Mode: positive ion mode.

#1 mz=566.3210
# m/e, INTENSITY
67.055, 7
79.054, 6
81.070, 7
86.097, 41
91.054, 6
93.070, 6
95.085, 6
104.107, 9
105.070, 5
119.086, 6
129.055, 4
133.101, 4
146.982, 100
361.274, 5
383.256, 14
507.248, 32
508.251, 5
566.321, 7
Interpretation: Likely formula C28H50NO7P ([M+Na]+, ion C28H50NNaO7P+). tR 6.0 min.
Fragment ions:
- 67.055 = C5H7+
- 79.054 = C6H7+
- 81.070 = C6H9+
- 86.097 = C5H12N+
- 91.054 = C7H7+
- 93.070 = C7H9+
- 95.085 = C7H11+
- 104.107 = C5H14NO+
- 105.070 = C8H9+
- 119.086 = C9H11+
- 133.101 = C10H13+
- 146.982 = C2H5NaO4P+
- 361.274 = C23H37O3+
- 507.248 = C25H41NaO7P+ (loss of C3H9N)
- 566.321 = precursor

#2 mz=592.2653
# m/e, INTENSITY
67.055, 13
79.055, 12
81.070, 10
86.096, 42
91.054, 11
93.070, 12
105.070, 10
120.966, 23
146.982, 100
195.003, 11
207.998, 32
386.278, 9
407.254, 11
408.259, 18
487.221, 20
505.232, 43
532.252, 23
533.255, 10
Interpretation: A weak lead: LPS 22:6, C28H44NO9P, [M+Na]+. tR 6.0 min.
Fragment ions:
- 67.055 = C5H7+
- 79.055 = C6H7+
- 81.070 = C6H9+
- 86.096 = C5H12N+
- 91.054 = C7H7+
- 93.070 = C7H9+
- 105.070 = C8H9+
- 146.982 = C2H5NaO4P+
- 195.003 = C3H9NaO6P+
- 207.998 = C3H8NNaO6P+
- 487.221 = C25H37NaO6P+ (loss of C3H7NO3)
- 505.232 = C25H39NaO7P+ (loss of C3H5NO2)

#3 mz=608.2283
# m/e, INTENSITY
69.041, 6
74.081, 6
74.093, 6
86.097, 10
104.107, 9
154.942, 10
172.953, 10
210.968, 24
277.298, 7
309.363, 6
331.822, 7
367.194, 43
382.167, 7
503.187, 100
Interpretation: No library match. Formula: undetermined. Small ions: 104.107 C5H14NO+, 86.097 C5H12N+. tR 6.0 min.

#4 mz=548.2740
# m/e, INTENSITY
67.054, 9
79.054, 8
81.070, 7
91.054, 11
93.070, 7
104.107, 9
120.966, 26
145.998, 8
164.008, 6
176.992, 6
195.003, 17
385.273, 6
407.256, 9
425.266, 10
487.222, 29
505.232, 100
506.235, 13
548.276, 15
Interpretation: Likely the lipid LPE 22:6 (C27H44NO7P, [M+Na]+). tR 6.0 min.
Fragment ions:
- 67.054 = C5H7+
- 79.054 = C6H7+
- 81.070 = C6H9+
- 91.054 = C7H7+
- 93.070 = C7H9+
- 104.107 = C5H14NO+
- 145.998 = C2H6NNaO3P+
- 164.008 = C2H8NNaO4P+
- 176.992 = C3H7NaO5P+
- 195.003 = C3H9NaO6P+
- 385.273 = C25H37O3+ (loss of C2H7NNaO4P)
- 487.222 = C25H37NaO6P+ (loss of C2H7NO)
- 505.232 = C25H39NaO7P+ (loss of C2H5N)
- 548.276 = precursor

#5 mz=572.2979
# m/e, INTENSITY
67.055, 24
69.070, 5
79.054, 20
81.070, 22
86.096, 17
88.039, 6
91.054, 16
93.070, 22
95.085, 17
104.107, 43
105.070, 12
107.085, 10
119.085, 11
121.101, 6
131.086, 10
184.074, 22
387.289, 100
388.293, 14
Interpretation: A weak lead: LPS 22:5, C28H46NO9P, [M+H]+. tR 6.0 min.
Fragment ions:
- 67.055 = C5H7+
- 69.070 = C5H9+
- 79.054 = C6H7+
- 81.070 = C6H9+
- 86.096 = C5H12N+
- 88.039 = C3H6NO2+
- 91.054 = C7H7+
- 93.070 = C7H9+
- 95.085 = C7H11+
- 104.107 = C5H14NO+
- 105.070 = C8H9+
- 107.085 = C8H11+
- 119.085 = C9H11+
- 121.101 = C9H13+
- 131.086 = C10H11+
- 184.074 = C5H15NO4P+
- 387.289 = C25H39O3+ (loss of C3H8NO6P)

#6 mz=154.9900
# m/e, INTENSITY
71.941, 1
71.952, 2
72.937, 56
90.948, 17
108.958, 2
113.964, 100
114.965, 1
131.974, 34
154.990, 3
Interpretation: Likely inorganic or metal-containing ion. tR 6.0 min.

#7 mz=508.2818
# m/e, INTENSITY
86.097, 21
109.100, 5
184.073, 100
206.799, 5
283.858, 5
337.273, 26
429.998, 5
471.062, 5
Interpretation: Best ion formula, uncertain: C27H43NO6P+. Another ion of the same compound would help confirm this. tR 6.0 min.
Fragment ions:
- 86.097 = C5H12N+
- 184.073 = C5H15NO4P+
- 337.273 = C21H37O3+ (loss of C6H6NO3P)

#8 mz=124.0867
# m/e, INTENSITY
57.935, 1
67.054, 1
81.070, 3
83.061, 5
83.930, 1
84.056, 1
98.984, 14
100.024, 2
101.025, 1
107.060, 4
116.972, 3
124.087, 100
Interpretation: The ion is C6H10N3+. tR 6.0 min.

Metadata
Organism or sample type: Mus musculus
Mass spectrometer: Q Exactive
Study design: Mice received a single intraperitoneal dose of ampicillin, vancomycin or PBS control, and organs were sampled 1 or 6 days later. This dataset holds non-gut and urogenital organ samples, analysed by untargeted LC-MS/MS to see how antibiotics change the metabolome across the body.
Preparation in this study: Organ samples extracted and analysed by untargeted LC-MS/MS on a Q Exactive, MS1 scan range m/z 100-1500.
Run details: sex: female; material: lung
Dataset: ABX 3D Mouse Plates 22-28
